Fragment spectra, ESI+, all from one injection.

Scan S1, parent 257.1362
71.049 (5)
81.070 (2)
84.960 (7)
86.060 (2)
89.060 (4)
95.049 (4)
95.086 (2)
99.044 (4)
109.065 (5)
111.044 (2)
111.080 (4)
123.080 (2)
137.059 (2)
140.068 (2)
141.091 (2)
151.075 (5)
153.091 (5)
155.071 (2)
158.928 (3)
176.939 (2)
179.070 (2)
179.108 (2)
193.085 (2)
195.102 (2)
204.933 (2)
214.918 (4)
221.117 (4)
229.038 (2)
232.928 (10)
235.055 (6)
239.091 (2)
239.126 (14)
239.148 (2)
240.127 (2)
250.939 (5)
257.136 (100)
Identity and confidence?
Losses from the precursor: H2O to 239.126. By mass alone: 95.086 C7H11+, 89.060 C4H9O2+, 86.060 C4H8NO+, 81.070 C6H9+, 71.049 C4H7O+. Often a marker: 89.060 (polyethylene glycol unit); isomers are possible. Elutes at 1.4 min.

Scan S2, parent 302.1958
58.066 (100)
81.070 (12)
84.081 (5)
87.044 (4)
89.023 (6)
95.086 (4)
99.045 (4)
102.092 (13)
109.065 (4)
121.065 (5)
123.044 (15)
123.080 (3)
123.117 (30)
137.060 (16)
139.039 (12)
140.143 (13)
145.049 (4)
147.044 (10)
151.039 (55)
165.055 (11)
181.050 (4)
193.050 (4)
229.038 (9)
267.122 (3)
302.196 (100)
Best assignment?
Ion formula probably C15H28NO5+. Elutes at 1.4 min.
Peaks: 302.196 precursor | 165.055 C9H9O3+ | 151.039 C8H7O3+ | 147.044 C9H7O2+ | 140.143 C9H18N+ | 139.039 C7H7O3+ | 137.060 C8H9O2+ | 123.117 C9H15+ | 123.044 C7H7O2+ | 121.065 C8H9O+ | 102.092 C5H12NO+ | 89.023 C3H5O3+ | 87.044 C4H7O2+ | 84.081 C5H10N+ | 81.070 C6H9+ | 58.066 C3H8N+
Chance of each structure for C15H27NO5 [M+H]+: CC1(C)CC(OC(=O)CCC(=O)OCCO)CC(C)(C)N1, p=0.38 | other, p=0.62

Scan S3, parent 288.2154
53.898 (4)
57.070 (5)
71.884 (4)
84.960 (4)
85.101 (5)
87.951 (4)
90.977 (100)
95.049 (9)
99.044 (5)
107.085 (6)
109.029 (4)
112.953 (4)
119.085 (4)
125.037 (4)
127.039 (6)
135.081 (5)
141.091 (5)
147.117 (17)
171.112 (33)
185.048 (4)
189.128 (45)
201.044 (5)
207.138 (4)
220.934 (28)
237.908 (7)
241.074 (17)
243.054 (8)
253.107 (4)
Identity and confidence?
Ion formula probably C15H30NO4+. This scan alone may not settle the call. Much of the strong signal is not assigned to this ion. Elutes at 1.3 min.

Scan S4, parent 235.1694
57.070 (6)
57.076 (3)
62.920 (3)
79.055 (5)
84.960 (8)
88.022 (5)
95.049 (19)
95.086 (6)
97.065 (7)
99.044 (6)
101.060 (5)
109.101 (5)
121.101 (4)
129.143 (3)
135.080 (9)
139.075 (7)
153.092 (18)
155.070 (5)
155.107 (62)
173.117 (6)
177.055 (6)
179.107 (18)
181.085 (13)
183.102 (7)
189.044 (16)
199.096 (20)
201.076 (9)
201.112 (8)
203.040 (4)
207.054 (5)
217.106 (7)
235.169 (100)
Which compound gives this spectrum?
Likely formula C15H22O2 ([M+H]+, ion C15H23O2+). Elutes at 1.3 min.
Peaks: 235.169 precursor | 179.107 C11H15O2+ loss of C4H8 | 155.107 C9H15O2+ loss of C6H8 | 153.092 C9H13O2+ loss of C6H10 | 139.075 C8H11O2+ loss of C7H12 | 135.080 C9H11O+ | 121.101 C9H13+ | 109.101 C8H13+ | 101.060 C5H9O2+ | 99.044 C5H7O2+ | 97.065 C6H9O+ | 95.086 C7H11+ | 95.049 C6H7O+ | 79.055 C6H7+ | 57.070 C4H9+

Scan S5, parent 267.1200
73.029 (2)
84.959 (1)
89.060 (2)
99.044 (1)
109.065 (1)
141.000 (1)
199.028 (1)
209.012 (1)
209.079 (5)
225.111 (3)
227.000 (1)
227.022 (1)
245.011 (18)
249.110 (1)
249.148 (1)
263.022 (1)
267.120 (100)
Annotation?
Composition C12H20NaO5+; not identified further. This scan alone may not settle the call. Elutes at 1.4 min.

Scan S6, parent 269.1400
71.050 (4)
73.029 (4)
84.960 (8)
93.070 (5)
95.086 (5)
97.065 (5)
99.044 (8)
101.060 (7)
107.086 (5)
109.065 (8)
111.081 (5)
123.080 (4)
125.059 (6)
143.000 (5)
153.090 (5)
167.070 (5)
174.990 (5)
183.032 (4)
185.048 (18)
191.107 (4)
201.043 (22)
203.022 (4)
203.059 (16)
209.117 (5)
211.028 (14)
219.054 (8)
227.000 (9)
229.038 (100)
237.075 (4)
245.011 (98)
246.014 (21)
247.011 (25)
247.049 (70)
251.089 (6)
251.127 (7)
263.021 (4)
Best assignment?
Reads as calcium adduct ion (CaC11H26O3Na+). Elutes at 1.4 min.

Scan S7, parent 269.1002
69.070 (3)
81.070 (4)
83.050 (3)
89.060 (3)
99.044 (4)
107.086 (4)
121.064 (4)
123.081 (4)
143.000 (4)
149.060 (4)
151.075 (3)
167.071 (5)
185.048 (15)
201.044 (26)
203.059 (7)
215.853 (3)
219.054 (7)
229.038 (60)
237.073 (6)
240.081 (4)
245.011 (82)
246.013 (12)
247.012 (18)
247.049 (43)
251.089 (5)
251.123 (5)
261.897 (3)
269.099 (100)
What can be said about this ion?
Ion formula probably C11H18NaO6+. This scan alone may not settle the call. Elutes at 1.3 min.

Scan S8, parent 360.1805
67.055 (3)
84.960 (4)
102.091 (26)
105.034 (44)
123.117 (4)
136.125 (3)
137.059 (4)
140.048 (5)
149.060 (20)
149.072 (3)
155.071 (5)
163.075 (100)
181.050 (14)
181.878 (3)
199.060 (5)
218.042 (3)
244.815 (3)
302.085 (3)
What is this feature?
Ion formula probably C20H26NO5+. Elutes at 1.3 min.
Peaks: 199.060 C9H11O5+ | 181.050 C9H9O4+ | 163.075 C10H11O2+ | 155.071 C8H11O3+ | 149.060 C9H9O2+ | 123.117 C9H15+ | 105.034 C7H5O+

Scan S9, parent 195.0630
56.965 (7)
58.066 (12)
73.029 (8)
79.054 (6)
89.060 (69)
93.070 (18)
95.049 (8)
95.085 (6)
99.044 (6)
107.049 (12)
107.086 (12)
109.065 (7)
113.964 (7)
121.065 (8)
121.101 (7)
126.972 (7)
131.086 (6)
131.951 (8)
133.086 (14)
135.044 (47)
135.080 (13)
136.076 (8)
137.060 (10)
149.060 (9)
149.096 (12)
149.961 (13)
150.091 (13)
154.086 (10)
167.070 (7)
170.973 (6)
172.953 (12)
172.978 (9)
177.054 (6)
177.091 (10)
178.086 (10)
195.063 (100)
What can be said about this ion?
Ion formula probably C8H12NaO4+. This scan alone may not settle the call. Elutes at 1.3 min.
Peaks: 195.063 precursor | 137.060 C8H9O2+ loss of H3NaO2 | 135.044 C8H7O2+ loss of H5NaO2 | 121.065 C8H9O+ loss of H3NaO3 | 109.065 C7H9O+ loss of CH3NaO3 | 107.049 C7H7O+ loss of CH5NaO3 | 99.044 C5H7O2+ loss of C3H5NaO2 | 95.049 C6H7O+ | 93.070 C7H9+ | 89.060 C4H9O2+ | 79.054 C6H7+ | 73.029 C3H5O2+

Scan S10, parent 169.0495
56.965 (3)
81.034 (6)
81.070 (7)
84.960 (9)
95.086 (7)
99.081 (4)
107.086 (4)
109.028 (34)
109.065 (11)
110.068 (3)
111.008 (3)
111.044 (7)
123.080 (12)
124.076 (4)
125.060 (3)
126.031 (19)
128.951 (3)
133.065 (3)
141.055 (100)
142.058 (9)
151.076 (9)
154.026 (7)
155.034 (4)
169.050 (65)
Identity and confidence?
Likely formula C8H8O4 ([M+H]+, ion C8H9O4+). Elutes at 1.4 min.
Peaks: 169.050 precursor | 155.034 C7H7O4+ loss of CH2 | 141.055 C7H9O3+ loss of CO | 126.031 C6H6O3+• | 111.044 C6H7O2+ loss of C2H2O2 | 109.028 C6H5O2+ loss of C2H4O2 | 81.070 C6H9+ loss of C2O4 | 81.034 C5H5O+ loss of C3H4O3

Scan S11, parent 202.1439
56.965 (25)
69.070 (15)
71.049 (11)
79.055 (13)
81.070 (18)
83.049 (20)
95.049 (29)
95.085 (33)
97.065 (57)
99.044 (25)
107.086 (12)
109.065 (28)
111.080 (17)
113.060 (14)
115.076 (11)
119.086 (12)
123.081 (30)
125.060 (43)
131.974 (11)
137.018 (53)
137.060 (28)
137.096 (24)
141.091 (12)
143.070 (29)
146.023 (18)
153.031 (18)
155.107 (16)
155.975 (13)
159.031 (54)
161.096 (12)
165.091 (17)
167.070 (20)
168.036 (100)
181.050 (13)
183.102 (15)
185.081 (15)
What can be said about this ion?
Likely formula C10H16O3 ([M+NH4]+, ion C10H20NO3+). Elutes at 1.3 min.
Peaks: 155.107 C9H15O2+ loss of CH5NO | 143.070 C7H11O3+ loss of C3H9N | 141.091 C8H13O2+ loss of C2H7NO | 137.096 C9H13O+ loss of CH7NO2 | 125.060 C7H9O2+ loss of C3H11NO | 123.081 C8H11O+ loss of C2H9NO2 | 119.086 C9H11+ loss of CH9NO3 | 115.076 C6H11O2+ loss of C4H9NO | 113.060 C6H9O2+ loss of C4H11NO | 111.080 C7H11O+ loss of C3H9NO2 | 109.065 C7H9O+ loss of C3H11NO2 | 107.086 C8H11+ loss of C2H9NO3 | 99.044 C5H7O2+ | 97.065 C6H9O+ | 95.085 C7H11+ | 95.049 C6H7O+ | 83.049 C5H7O+ | 81.070 C6H9+ | 79.055 C6H7+ | 71.049 C4H7O+ | 69.070 C5H9+

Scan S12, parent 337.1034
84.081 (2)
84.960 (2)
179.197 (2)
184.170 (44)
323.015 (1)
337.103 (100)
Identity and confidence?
Ion formula probably C18H18NaO5+. This scan alone may not settle the call. Elutes at 1.3 min.

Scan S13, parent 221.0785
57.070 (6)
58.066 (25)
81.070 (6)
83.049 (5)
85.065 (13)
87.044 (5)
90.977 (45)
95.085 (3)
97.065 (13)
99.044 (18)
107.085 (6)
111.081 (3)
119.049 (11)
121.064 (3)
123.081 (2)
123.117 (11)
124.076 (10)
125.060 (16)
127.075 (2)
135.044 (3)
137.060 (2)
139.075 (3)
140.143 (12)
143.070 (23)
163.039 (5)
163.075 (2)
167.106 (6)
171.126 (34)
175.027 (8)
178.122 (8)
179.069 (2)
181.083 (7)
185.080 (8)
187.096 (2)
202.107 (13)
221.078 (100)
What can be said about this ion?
Ion formula probably C10H14NaO4+. This scan alone may not settle the call. Elutes at 1.3 min.

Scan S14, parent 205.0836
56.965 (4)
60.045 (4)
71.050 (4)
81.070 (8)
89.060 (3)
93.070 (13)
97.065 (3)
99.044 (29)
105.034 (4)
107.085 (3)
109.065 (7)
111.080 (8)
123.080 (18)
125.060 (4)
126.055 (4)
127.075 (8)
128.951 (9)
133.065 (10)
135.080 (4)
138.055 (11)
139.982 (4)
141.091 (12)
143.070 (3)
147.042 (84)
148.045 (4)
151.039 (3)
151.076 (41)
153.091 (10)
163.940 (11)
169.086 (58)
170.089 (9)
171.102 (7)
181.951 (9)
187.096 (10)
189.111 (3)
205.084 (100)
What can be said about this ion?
Ion formula probably C10H14NaO3+. Elutes at 1.3 min.
Peaks: 205.084 precursor | 169.086 C9H13O3+ loss of CHNa | 153.091 C9H13O2+ loss of CHNaO | 151.076 C9H11O2+ loss of CH3NaO | 147.042 C7H8NaO2+ loss of C3H6O | 141.091 C8H13O2+ loss of C2HNaO | 135.080 C9H11O+ loss of CH3NaO2 | 133.065 C9H9O+ loss of CH5NaO2 | 127.075 C7H11O2+ loss of C3H3NaO | 125.060 C7H9O2+ loss of C3H5NaO | 123.080 C8H11O+ loss of C2H3NaO2 | 111.080 C7H11O+ loss of C3H3NaO2 | 109.065 C7H9O+ loss of C3H5NaO2 | 105.034 C7H5O+ | 99.044 C5H7O2+ | 93.070 C7H9+ | 81.070 C6H9+ | 71.050 C4H7O+
Chance of each structure for C10H14O3 [M+Na]+: 2,2,6-trimethyl-7,7a-dihydro-3aH-1,3-benzodioxol-4-one, CC1=CC(=O)C2OC(C)(C)OC2C1, p=0.05 | 2,2-dimethyl-4,4a,8,8a-tetrahydro-1,3-benzodioxin-5-one, CC1(C)OCC2C(=O)C=CCC2O1, p=0.04 | 2,2,3a-trimethyl-4,7a-dihydro-1,3-benzodioxol-5-one, CC1(C)OC2C=CC(=O)CC2(C)O1, p=0.03 | other, p=0.88

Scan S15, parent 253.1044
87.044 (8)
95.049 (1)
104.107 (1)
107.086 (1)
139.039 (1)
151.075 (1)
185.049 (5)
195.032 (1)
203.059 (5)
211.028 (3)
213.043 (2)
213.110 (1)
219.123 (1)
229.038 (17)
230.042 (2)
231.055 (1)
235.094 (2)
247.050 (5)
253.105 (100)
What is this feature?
Likely formula C11H18O5 ([M+Na]+, ion C11H18NaO5+). Elutes at 1.3 min.

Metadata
Organism or sample type: Homo sapiens
Acquired on: Q Exactive
Time: day 2
Material: arm skin swab
Method: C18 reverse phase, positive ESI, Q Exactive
Extract: ethanol-water (9:1)
Accession: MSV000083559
